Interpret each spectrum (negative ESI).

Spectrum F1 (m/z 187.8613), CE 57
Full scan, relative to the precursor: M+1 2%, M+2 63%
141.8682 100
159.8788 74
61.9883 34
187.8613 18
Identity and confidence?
Likely inorganic or metal-containing ion. Elutes at 6.5 min.

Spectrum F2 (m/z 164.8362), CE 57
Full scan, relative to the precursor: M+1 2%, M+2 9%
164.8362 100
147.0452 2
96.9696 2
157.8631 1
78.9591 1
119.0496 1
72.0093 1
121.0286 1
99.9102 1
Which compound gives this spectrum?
Likely inorganic or metal-containing ion. Elutes at 6.5 min.

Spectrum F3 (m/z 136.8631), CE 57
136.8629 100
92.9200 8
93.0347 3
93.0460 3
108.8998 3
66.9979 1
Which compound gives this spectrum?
Likely inorganic or metal-containing ion. This scan alone may not settle the call. Elutes at 6.6 min.

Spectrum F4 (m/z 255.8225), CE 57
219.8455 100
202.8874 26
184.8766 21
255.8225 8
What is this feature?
Likely inorganic or metal-containing ion. Elutes at 6.6 min.

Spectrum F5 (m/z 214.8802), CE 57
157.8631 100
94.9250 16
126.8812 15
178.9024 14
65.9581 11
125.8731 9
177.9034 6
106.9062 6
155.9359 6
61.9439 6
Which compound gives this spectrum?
Likely inorganic or metal-containing ion. Elutes at 6.6 min.

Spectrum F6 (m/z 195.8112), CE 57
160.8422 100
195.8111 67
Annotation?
Likely inorganic or metal-containing ion. This scan alone may not settle the call. Elutes at 6.6 min.

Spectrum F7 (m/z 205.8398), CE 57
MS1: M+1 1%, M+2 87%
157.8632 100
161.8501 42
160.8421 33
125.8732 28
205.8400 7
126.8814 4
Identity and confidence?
Likely inorganic or metal-containing ion. Elutes at 6.6 min.

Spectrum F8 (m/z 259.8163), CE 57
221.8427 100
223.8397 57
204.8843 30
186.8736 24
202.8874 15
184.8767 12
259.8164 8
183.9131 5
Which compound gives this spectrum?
Likely inorganic or metal-containing ion. Elutes at 6.6 min.

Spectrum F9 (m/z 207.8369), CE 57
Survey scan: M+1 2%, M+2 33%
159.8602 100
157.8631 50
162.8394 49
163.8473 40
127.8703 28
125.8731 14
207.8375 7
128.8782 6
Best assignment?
Likely inorganic or metal-containing ion. Elutes at 6.6 min.

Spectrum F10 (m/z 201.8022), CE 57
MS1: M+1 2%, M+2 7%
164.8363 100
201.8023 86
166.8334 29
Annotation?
Likely inorganic or metal-containing ion. This scan alone may not settle the call. Elutes at 6.6 min.

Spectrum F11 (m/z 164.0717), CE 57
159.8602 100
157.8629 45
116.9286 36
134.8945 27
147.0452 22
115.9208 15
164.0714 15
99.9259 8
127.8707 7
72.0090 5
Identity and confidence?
Ion formula C9H10NO2-; adduct and structure open. Much of the strong signal is not assigned to this ion. The spectrum may be mixed. Elutes at 6.6 min.

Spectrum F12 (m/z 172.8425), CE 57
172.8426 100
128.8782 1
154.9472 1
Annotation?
Likely inorganic or metal-containing ion. This scan alone may not settle the call. Elutes at 6.6 min.

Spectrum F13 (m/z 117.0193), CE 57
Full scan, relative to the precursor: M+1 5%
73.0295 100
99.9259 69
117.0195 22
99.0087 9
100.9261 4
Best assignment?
Likely Succinic acid, O=C(O)CCC(=O)O (C4H6O4, [M-H]-). Elutes at 6.6 min.
Peak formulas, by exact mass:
- m/z 117.0195 C4H5O4- precursor
- m/z 99.0087 C4H3O3- (loss of H2O)
- m/z 73.0295 C3H5O2- (loss of CO2)
Ranked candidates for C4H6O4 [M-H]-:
- 75% Succinic acid, O=C(O)CCC(=O)O
- 25% other

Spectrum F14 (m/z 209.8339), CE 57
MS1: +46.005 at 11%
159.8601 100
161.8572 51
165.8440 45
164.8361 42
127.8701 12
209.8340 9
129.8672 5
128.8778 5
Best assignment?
Likely inorganic or metal-containing ion. Elutes at 6.7 min.

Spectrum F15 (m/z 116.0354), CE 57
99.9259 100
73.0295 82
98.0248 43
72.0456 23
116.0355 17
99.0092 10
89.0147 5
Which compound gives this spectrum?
Ion formula C4H6NO3-; adduct and structure open. Elutes at 6.7 min.
Peak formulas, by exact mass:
- m/z 116.0355 C4H6NO3- precursor
- m/z 99.0092 C4H3O3- (loss of NH3)
- m/z 98.0248 C4H4NO2- (loss of H2O)
- m/z 73.0295 C3H5O2- (loss of HNCO)
- m/z 72.0456 C3H6NO- (loss of CO2)

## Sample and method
Study organism: Eggerthella lenta
Mass spectrometer: Thermo Q Exactive HF hybrid Orbitrap
Sample: arg group: R; material: Bacterial culture supernatant; time point: TP3
Title: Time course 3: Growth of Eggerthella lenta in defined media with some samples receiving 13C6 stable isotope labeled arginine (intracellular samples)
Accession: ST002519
